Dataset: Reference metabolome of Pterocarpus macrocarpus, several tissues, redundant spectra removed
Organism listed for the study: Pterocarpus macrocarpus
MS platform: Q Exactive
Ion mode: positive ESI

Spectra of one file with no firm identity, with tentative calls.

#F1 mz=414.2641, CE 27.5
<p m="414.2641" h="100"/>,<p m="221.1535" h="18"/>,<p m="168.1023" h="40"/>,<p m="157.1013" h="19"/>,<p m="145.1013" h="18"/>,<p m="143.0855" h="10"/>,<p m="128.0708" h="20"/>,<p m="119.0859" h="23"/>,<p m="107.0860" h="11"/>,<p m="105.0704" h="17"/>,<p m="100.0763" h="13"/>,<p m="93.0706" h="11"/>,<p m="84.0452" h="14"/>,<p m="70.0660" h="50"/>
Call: Likely formula C25H35NO4 ([M+H]+, ion C25H36NO4+). Estimated probability 0.75.
Peak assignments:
  70.0660: C4H8N+
  84.0452: C4H6NO+
  93.0706: C7H9+
  100.0763: C5H10NO+
  105.0704: C8H9+
  107.0860: C8H11+
  119.0859: C9H11+
  128.0708: C6H10NO2+
  143.0855: C11H11+
  145.1013: C11H13+
  157.1013: C12H13+
  168.1023: C9H14NO2+
  221.1535: C14H21O2+
  414.2641: precursor

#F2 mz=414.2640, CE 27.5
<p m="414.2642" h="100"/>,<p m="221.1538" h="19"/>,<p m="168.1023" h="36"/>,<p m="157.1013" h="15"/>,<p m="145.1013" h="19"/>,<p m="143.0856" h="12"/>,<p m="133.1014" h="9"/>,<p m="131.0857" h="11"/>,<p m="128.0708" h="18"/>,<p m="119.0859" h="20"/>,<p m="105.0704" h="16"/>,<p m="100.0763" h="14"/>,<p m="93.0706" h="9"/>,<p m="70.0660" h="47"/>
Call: Likely formula C25H35NO4 ([M+H]+, ion C25H36NO4+). Estimated probability 0.75.
Peak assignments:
  70.0660: C4H8N+
  93.0706: C7H9+
  100.0763: C5H10NO+
  105.0704: C8H9+
  119.0859: C9H11+
  128.0708: C6H10NO2+
  131.0857: C10H11+
  133.1014: C10H13+
  143.0856: C11H11+
  145.1013: C11H13+
  157.1013: C12H13+
  168.1023: C9H14NO2+
  221.1538: C14H21O2+
  414.2642: precursor

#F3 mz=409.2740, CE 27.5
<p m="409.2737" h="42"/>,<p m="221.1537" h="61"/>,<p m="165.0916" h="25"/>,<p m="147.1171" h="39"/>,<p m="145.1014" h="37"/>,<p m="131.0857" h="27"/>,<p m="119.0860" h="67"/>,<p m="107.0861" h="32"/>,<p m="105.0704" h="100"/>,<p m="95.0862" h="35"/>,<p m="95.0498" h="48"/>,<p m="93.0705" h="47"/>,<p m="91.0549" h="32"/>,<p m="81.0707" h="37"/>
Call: Likely formula C27H36O3 ([M+H]+, ion C27H37O3+). Estimated probability 0.80.
Structure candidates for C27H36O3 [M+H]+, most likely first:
  Apo-10'-violaxanthal, CC(C=CC=O)=CC=CC=C(C)C=CC=C(C)C=CC12OC1(C)CC(O)CC2(C)C: 0.23
  CC(C=CC=O)=CC=CC=C(C)C=CC=C(C)C1C=C2C(C)(C)CC(O)CC2(C)O1 (in silico): 0.05
  CC(=O)CCCC(C)(C)C(=O)C=CC(C)=CC=CC(C)=CC=CC=C(C)C=CC=O: 0.03
  none of these: 0.69
Peak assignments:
  81.0707: C6H9+
  91.0549: C7H7+
  93.0705: C7H9+
  95.0498: C6H7O+
  95.0862: C7H11+
  105.0704: C8H9+
  107.0861: C8H11+
  119.0860: C9H11+
  131.0857: C10H11+
  145.1014: C11H13+
  147.1171: C11H15+
  165.0916: C10H13O2+
  221.1537: C14H21O2+
  409.2737: precursor

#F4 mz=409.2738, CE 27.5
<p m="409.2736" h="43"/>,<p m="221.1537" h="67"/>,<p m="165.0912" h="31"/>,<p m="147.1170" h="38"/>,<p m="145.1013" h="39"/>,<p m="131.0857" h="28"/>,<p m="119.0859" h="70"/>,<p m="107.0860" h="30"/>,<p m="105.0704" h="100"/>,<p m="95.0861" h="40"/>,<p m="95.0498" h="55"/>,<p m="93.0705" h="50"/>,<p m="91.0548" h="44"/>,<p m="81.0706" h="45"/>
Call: Likely formula C27H36O3 ([M+H]+, ion C27H37O3+). Estimated probability 0.81.
Structure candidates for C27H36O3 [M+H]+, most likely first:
  Apo-10'-violaxanthal, CC(C=CC=O)=CC=CC=C(C)C=CC=C(C)C=CC12OC1(C)CC(O)CC2(C)C: 0.23
  CC(C=CC=O)=CC=CC=C(C)C=CC=C(C)C1C=C2C(C)(C)CC(O)CC2(C)O1 (in silico): 0.05
  CC(=O)CCCC(C)(C)C(=O)C=CC(C)=CC=CC(C)=CC=CC=C(C)C=CC=O: 0.03
  none of these: 0.69
Peak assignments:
  81.0706: C6H9+
  91.0548: C7H7+
  93.0705: C7H9+
  95.0498: C6H7O+
  95.0861: C7H11+
  105.0704: C8H9+
  107.0860: C8H11+
  119.0859: C9H11+
  131.0857: C10H11+
  145.1013: C11H13+
  147.1170: C11H15+
  165.0912: C10H13O2+
  221.1537: C14H21O2+
  409.2736: precursor

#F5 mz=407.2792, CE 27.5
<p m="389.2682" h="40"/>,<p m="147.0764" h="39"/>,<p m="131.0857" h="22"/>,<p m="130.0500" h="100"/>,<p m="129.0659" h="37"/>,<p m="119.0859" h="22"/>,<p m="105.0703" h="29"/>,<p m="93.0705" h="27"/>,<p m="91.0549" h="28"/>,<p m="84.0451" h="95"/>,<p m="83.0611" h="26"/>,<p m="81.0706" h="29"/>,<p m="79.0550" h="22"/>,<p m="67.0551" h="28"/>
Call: The ion is C24H39O5+.

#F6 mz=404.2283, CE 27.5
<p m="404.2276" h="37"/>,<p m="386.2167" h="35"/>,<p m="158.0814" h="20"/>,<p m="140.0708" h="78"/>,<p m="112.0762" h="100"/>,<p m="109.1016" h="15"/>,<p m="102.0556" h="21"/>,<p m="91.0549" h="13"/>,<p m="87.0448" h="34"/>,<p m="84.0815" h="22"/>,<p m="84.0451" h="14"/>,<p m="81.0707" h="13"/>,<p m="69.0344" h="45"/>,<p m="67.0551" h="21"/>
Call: Best ion formula, uncertain: C19H34NO8+. Estimated probability 0.83.
Peak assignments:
  67.0551: C5H7+
  69.0344: C4H5O+
  81.0707: C6H9+
  84.0451: C4H6NO+
  84.0815: C5H10N+
  87.0448: C4H7O2+
  91.0549: C7H7+
  102.0556: C4H8NO2+
  109.1016: C8H13+
  112.0762: C6H10NO+
  140.0708: C7H10NO2+
  158.0814: C7H12NO3+
  404.2276: precursor

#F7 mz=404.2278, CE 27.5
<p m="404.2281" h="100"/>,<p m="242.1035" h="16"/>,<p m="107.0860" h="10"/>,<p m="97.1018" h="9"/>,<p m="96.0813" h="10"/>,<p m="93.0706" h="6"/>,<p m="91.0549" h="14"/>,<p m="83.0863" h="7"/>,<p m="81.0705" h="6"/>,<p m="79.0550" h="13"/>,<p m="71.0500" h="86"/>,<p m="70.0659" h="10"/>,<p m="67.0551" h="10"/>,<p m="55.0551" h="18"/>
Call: By mass alone: 107.0860 C8H11+, 97.1018 C7H13+, 96.0813 C6H10N+, 91.0549 C7H7+, 81.0705 C6H9+. No formula scored well. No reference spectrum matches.

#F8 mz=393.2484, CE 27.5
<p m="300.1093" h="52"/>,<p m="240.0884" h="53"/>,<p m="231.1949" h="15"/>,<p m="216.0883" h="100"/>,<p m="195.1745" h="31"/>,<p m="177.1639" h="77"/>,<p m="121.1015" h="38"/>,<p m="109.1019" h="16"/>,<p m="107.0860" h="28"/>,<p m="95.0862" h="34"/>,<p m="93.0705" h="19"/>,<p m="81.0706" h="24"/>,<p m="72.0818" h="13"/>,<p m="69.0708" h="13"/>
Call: Likely formula C19H36O8 ([M+H]+, ion C19H37O8+). Estimated probability 0.99.
Peak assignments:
  69.0708: C5H9+
  81.0706: C6H9+
  93.0705: C7H9+
  95.0862: C7H11+
  107.0860: C8H11+
  109.1019: C8H13+
  121.1015: C9H13+
  177.1639: C13H21+
  195.1745: C13H23O+

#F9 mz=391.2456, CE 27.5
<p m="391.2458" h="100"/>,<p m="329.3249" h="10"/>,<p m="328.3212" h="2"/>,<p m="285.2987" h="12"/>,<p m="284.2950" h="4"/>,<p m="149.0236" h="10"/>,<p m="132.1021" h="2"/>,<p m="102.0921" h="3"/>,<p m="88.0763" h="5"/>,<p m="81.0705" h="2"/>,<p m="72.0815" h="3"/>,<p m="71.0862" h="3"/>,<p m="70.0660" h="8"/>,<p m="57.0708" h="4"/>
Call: By mass alone: 132.1021 C6H14NO2+, 88.0763 C4H10NO+, 81.0705 C6H9+. No formula scored well. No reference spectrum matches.

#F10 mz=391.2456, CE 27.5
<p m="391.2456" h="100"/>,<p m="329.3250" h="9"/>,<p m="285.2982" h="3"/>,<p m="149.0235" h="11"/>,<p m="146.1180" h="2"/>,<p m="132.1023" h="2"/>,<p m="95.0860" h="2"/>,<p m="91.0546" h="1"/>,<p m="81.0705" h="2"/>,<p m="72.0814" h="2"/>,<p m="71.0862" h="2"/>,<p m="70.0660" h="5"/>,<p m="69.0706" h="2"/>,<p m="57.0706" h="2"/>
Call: By mass alone: 149.0235 C8H5O3+, 146.1180 C7H16NO2+, 132.1023 C6H14NO2+, 95.0860 C7H11+, 91.0546 C7H7+, 81.0705 C6H9+, 72.0814 C4H10N+, 71.0862 C5H11+. No formula scored well. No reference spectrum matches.

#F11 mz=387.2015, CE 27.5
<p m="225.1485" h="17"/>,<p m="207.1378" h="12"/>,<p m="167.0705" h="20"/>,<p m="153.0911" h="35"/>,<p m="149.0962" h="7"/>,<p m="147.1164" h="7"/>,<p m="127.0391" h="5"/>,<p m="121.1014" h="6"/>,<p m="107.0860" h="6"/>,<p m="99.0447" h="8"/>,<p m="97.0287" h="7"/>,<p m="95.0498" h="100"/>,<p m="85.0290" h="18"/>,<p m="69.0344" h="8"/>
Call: Likely formula C19H30O8 ([M+H]+, ion C19H31O8+). Estimated probability 0.84.
Peak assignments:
  69.0344: C4H5O+
  85.0290: C4H5O2+
  95.0498: C6H7O+
  97.0287: C5H5O2+
  99.0447: C5H7O2+
  107.0860: C8H11+
  121.1014: C9H13+
  127.0391: C6H7O3+
  147.1164: C11H15+
  149.0962: C10H13O+
  153.0911: C9H13O2+
  167.0705: C9H11O3+
  207.1378: C13H19O2+
  225.1485: C13H21O3+

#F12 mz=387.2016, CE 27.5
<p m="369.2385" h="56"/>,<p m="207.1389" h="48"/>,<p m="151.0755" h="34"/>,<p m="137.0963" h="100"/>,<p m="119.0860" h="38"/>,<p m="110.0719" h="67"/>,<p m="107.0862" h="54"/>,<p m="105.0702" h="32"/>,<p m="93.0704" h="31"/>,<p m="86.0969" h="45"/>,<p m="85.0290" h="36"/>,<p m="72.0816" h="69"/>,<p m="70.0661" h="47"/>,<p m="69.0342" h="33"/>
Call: Losses from the precursor: C6H12O6 to 207.1389. By mass alone: 137.0963 C9H13O+, 119.0860 C9H11+, 110.0719 C5H8N3+, 107.0862 C8H11+, 105.0702 C8H9+, 93.0704 C7H9+, 86.0969 C5H12N+, 85.0290 C4H5O2+. No formula scored well. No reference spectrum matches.

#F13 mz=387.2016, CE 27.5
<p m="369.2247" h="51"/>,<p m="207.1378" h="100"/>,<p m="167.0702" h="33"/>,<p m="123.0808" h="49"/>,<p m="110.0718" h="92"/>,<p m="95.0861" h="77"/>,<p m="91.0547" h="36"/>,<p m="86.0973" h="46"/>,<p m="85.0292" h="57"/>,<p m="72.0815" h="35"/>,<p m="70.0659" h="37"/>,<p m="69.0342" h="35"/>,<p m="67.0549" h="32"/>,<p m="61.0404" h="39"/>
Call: Losses from the precursor: C6H12O6 to 207.1378. By mass alone: 123.0808 C8H11O+, 110.0718 C5H8N3+, 95.0861 C7H11+, 91.0547 C7H7+. No formula scored well. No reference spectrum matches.

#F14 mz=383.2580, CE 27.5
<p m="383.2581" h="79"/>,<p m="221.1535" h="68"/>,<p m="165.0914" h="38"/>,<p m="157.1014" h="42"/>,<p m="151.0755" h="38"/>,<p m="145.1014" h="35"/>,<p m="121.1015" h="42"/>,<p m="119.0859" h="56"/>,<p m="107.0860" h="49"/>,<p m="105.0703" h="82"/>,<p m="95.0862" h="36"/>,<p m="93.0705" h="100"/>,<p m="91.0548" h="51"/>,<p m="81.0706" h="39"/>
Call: Likely formula C25H34O3 ([M+H]+, ion C25H35O3+). Likely class: Prenol lipids. Estimated probability 0.74.
Structure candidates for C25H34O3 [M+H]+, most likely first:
  5,6-epoxy-3-hydroxy-5,6-dihydro-12'-apo-beta-caroten-12'-al, CC(C=O)=CC=CC=C(C)C=CC=C(C)C=CC12OC1(C)CC(O)CC2(C)C: 0.25
  CC(C=O)=CC=CC=C(C)C=CC=C(C)C=C=C1C(C)(C)CC(O)CC1(C)O: 0.04
  CC(C=CC=C(C)C=CC1=C(C)C(=O)C(O)CC1(C)C)=CC=CC=C(C)CO (in silico): 0.03
  none of these: 0.68
Peak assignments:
  81.0706: C6H9+
  91.0548: C7H7+
  93.0705: C7H9+
  95.0862: C7H11+
  105.0703: C8H9+
  107.0860: C8H11+
  119.0859: C9H11+
  121.1015: C9H13+
  145.1014: C11H13+
  151.0755: C9H11O2+
  157.1014: C12H13+
  165.0914: C10H13O2+
  221.1535: C14H21O2+
  383.2581: precursor

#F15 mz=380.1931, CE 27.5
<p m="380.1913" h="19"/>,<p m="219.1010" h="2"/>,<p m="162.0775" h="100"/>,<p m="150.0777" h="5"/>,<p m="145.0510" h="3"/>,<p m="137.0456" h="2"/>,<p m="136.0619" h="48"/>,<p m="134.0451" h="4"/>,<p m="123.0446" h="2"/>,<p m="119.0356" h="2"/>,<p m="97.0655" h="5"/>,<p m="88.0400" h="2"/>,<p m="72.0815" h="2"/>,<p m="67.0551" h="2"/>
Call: Likely formula C17H25N5O5 ([M+H]+, ion C17H26N5O5+). Estimated probability 0.74.
Structure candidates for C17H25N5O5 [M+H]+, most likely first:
  CCCCCCC(=O)Nc1ncnc2c1ncn2C1OC(CO)C(O)C1O: 0.21
  none of these: 0.79
Peak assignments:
  97.0655: C6H9O+
  134.0451: C4H8NO4+
  136.0619: C5H6N5+
  150.0777: C6H8N5+
  162.0775: C7H8N5+
  380.1913: precursor
